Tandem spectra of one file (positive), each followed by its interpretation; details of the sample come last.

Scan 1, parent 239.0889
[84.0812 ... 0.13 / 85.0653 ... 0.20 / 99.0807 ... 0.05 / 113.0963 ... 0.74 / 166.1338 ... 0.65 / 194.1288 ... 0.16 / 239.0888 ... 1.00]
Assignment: Small ions: 113.0963 C7H13O+, 99.0807 C6H11O+, 85.0653 C5H9O+, 84.0812 C5H10N+. Often a marker: 84.0812 (lysine or pipecolate immonium); isomers are possible. It comes off at 2.1 min.

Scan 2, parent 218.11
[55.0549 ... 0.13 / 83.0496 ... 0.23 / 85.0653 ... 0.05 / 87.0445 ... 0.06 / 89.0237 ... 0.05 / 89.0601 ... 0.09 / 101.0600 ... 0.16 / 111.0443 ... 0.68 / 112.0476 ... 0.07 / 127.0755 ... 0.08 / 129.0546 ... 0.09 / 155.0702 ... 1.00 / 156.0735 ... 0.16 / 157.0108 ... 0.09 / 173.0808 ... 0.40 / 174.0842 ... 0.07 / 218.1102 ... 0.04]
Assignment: Tentatively Lactone G (AA-DEG), O=C1CCCCC(=O)OCCOCCO1 (C10H16O5, [M+H]+). The selected precursor is its M+1 isotope peak. Confidence 0.58. It comes off at 2.1 min.

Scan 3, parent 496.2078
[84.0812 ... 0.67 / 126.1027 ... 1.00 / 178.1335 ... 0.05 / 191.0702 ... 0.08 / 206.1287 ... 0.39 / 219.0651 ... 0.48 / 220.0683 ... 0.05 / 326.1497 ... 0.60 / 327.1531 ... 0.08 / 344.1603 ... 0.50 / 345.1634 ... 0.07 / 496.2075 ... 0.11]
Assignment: Small ions: 126.1027 C6H12N3+, 84.0812 C5H10N+. Often a marker: 84.0812 (lysine or pipecolate immonium); isomers are possible. It comes off at 2.1 min.

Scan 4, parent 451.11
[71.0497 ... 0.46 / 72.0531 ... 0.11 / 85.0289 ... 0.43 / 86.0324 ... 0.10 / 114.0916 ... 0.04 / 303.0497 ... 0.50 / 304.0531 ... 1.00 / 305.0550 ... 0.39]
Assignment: Small ions: 85.0289 C4H5O2+, 71.0497 C4H7O+. It comes off at 2.2 min.

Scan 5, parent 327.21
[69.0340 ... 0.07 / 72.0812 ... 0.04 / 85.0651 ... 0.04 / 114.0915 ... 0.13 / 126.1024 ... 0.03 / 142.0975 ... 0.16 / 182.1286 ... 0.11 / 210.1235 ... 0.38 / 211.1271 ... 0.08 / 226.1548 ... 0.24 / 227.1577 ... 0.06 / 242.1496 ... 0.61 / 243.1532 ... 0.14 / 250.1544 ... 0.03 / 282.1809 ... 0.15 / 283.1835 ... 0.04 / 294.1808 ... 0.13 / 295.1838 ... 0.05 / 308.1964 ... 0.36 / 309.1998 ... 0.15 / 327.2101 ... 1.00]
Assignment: Ion formula probably C16H28N3O4+. The selected precursor is its M+1 isotope peak. Confidence 0.80. It comes off at 2.2 min.

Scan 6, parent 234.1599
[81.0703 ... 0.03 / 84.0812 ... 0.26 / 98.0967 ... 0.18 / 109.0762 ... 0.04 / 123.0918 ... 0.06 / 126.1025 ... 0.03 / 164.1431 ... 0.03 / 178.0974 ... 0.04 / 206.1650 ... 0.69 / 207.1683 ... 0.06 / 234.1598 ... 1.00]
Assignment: Small ions: 123.0918 C7H11N2+, 109.0762 C6H9N2+, 98.0967 C6H12N+, 84.0812 C5H10N+. Often a marker: 84.0812 (lysine or pipecolate immonium); isomers are possible. It comes off at 2.2 min.

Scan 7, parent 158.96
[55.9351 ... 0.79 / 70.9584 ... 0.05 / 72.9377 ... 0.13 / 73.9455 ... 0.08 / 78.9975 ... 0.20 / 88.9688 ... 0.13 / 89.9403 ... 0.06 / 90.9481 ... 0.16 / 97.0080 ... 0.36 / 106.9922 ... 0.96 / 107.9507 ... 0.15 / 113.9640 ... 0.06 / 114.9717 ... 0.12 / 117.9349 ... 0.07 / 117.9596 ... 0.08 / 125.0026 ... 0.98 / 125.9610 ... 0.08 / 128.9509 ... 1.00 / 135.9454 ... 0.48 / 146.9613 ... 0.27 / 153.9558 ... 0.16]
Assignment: Reads as inorganic or metal-containing ion. Confidence 0.80. It comes off at 2.2 min.

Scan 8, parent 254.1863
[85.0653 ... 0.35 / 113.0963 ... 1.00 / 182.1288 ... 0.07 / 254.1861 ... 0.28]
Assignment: Small ions: 113.0963 C7H13O+, 85.0653 C5H9O+. It comes off at 2.2 min.

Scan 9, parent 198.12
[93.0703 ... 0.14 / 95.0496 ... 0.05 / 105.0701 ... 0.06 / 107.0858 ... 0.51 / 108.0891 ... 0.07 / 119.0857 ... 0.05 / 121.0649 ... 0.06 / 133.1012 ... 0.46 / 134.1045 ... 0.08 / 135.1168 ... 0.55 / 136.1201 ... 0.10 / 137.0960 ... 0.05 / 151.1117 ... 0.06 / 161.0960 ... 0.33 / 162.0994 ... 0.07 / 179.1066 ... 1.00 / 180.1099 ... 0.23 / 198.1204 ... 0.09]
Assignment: Likely Loliolide, CC1(C)CC(O)CC2(C)OC(=O)C=C12 (C11H16O3, [M+H]+). Likely class: Benzofurans. The selected precursor is its M+1 isotope peak. Confidence 0.79. It comes off at 2.2 min.

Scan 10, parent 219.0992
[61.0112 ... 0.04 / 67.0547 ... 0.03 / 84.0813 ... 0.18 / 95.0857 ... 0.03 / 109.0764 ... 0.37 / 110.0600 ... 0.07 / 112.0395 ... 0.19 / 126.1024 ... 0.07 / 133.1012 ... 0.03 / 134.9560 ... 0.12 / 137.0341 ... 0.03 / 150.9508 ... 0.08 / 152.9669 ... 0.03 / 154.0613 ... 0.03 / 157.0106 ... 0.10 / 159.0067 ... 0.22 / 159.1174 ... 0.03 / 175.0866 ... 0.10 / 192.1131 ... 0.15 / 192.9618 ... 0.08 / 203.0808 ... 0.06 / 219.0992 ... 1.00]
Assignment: Small ions: 154.0613 C6H8N3O2+, 133.1012 C10H13+, 126.1024 C6H12N3+, 112.0395 C5H6NO2+, 110.0600 C6H8NO+, 109.0764 C6H9N2+, 95.0857 C7H11+, 84.0813 C5H10N+, 67.0547 C5H7+. Often a marker: 84.0813 (lysine or pipecolate immonium); isomers are possible. It comes off at 2.3 min.

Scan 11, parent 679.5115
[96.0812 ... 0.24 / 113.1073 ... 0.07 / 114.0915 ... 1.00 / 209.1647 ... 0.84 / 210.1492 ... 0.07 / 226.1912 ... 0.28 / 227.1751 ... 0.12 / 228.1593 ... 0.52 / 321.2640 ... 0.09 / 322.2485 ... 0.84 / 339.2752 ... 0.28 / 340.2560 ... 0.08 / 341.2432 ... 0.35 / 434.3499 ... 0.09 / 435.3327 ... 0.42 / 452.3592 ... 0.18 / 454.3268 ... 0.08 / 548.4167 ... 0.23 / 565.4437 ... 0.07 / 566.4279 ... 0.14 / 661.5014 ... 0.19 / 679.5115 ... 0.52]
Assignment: Small ions: 114.0915 C6H12NO+, 113.1073 C6H13N2+, 96.0812 C6H10N+. It comes off at 2.3 min.

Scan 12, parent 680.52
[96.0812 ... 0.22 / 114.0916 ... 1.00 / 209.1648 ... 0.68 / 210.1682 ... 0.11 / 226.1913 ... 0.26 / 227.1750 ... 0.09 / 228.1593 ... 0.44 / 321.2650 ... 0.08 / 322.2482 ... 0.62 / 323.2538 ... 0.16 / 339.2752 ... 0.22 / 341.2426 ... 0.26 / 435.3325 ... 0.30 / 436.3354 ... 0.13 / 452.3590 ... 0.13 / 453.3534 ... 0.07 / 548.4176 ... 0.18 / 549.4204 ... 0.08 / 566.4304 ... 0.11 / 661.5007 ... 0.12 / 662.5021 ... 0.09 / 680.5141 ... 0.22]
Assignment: Small ions: 114.0916 C6H12NO+, 96.0812 C6H10N+. It comes off at 2.3 min.

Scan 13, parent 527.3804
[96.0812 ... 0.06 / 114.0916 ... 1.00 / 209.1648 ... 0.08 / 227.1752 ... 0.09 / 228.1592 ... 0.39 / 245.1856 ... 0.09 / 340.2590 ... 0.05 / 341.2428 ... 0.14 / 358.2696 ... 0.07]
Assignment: Small ions: 114.0916 C6H12NO+, 96.0812 C6H10N+. It comes off at 2.3 min.

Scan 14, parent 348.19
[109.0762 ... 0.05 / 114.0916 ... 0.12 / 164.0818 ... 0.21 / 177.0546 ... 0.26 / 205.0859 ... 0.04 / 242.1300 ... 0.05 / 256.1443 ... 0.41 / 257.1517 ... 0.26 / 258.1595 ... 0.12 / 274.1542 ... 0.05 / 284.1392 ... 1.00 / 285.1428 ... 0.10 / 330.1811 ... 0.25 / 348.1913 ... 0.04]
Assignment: Small ions: 114.0916 C6H12NO+, 109.0762 C6H9N2+. It comes off at 2.3 min.

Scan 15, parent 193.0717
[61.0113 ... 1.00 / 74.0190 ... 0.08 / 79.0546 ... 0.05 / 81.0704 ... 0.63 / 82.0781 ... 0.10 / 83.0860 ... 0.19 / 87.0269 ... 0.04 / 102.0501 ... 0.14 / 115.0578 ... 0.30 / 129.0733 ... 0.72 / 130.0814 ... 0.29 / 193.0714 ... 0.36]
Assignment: No confident match or formula. It comes off at 2.3 min.

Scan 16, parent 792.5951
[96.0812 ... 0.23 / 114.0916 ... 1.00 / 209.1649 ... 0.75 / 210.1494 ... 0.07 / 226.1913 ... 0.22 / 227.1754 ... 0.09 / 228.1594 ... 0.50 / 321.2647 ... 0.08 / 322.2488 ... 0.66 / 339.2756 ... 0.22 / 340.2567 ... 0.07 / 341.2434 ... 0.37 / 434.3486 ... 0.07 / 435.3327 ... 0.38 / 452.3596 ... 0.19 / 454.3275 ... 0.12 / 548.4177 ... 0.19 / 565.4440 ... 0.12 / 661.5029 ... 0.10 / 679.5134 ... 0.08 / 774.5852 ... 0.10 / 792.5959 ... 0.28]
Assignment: Small ions: 114.0916 C6H12NO+, 96.0812 C6H10N+. It comes off at 2.4 min.

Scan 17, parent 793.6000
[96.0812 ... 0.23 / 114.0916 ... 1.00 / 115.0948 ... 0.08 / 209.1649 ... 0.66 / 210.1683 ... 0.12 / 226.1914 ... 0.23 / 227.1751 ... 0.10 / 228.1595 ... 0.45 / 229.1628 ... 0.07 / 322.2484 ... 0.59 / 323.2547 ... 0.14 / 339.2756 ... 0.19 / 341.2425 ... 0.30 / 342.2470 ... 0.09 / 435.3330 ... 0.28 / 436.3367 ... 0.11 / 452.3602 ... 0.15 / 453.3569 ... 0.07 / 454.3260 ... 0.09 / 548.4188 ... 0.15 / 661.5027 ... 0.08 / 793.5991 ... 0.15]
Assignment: Small ions: 114.0916 C6H12NO+, 96.0812 C6H10N+. It comes off at 2.4 min.

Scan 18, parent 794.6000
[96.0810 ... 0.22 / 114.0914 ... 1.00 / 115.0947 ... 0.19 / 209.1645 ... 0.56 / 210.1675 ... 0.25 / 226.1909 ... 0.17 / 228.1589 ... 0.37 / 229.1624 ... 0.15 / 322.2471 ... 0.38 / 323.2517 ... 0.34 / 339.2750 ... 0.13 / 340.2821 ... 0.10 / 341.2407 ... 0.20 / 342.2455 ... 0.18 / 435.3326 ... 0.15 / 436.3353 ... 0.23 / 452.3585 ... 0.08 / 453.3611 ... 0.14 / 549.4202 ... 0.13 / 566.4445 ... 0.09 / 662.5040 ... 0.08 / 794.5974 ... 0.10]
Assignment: Small ions: 114.0914 C6H12NO+, 96.0810 C6H10N+. It comes off at 2.4 min.

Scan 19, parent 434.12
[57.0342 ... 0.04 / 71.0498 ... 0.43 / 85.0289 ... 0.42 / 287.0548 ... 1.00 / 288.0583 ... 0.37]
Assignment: Small ions: 85.0289 C4H5O2+, 71.0498 C4H7O+. It comes off at 2.4 min.

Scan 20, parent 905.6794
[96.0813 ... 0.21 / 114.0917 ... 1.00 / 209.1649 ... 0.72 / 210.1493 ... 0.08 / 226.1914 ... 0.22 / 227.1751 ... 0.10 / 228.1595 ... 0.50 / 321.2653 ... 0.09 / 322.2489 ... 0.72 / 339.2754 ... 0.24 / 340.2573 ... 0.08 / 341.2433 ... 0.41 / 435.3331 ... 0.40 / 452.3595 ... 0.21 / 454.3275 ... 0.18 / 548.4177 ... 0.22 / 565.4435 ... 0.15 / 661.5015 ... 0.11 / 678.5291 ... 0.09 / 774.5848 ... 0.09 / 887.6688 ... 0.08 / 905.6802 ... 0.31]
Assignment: Small ions: 114.0917 C6H12NO+, 96.0813 C6H10N+. It comes off at 2.5 min.

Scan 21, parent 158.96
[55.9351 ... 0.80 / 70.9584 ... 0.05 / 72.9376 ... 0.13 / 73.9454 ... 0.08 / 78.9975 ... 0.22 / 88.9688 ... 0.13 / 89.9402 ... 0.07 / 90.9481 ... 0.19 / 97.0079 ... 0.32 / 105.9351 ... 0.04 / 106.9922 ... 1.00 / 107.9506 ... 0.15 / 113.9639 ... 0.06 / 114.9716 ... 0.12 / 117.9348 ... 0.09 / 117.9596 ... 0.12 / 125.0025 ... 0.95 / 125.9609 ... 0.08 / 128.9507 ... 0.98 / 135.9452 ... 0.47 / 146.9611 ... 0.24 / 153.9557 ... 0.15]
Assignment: Reads as inorganic or metal-containing ion. Confidence 0.80. It comes off at 2.6 min.

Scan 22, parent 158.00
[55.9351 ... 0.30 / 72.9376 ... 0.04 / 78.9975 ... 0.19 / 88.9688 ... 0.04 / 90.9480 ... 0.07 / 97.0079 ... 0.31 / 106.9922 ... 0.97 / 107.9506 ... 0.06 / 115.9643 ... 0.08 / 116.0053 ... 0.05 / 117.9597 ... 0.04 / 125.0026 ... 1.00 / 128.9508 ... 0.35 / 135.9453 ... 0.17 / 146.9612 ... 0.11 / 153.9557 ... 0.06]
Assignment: Reads as inorganic or metal-containing ion. Confidence 0.80. It comes off at 2.6 min.

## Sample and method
Organism or sample type: Euphorbiaceae
Mass spectrometer: Q-Exactive Plus
Preparation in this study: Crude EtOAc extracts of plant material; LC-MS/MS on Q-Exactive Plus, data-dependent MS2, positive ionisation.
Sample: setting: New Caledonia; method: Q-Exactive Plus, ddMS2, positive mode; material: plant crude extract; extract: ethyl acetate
Title: New Caledonian Euphorbiaceae part2
